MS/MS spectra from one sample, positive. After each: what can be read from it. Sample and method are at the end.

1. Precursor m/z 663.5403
55.0549 / 22 [C4H7+]; 57.0706 / 25 [C4H9+]; 67.0549 / 37 [C5H7+]; 69.0705 / 53 [C5H9+]; 71.0497 / 18 [C4H7O+]; 81.0704 / 88 [C6H9+]; 83.0861 / 61 [C6H11+]; 95.0860 / 100 [C7H11+]; 97.1016 / 86 [C7H13+]; 109.1014 / 65 [C8H13+]; 111.1172 / 43 [C8H15+]; 123.1169 / 37 [C9H15+]; 415.4299 / 37; 433.4407 / 63
ID: Tentative composition C37H75O9+. Retention time: 15.1 min.

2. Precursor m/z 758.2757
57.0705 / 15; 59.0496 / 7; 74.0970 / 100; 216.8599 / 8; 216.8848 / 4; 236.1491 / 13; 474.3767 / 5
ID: By mass alone: 74.0970 C4H12N+, 59.0496 C3H7O+. No formula scored well. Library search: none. Retention time: 15.1 min.

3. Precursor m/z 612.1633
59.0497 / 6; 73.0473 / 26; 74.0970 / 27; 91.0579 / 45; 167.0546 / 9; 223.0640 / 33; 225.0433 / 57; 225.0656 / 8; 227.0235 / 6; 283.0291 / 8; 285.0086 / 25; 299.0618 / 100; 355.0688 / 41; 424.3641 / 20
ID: Likely siloxane background ion. Retention time: 15.1 min.

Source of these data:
Source: Rivularia sp.
Mass spectrometer: Q Exactive HF
Sample: material: cyanobacterial biofilm crude extract
Project: Native Metabolomics - Chymotrypsin Binding Validation Experiments
Keywords: Native Metabolomics, Protease Binder, Protein-Metabolite Interaction
MassIVE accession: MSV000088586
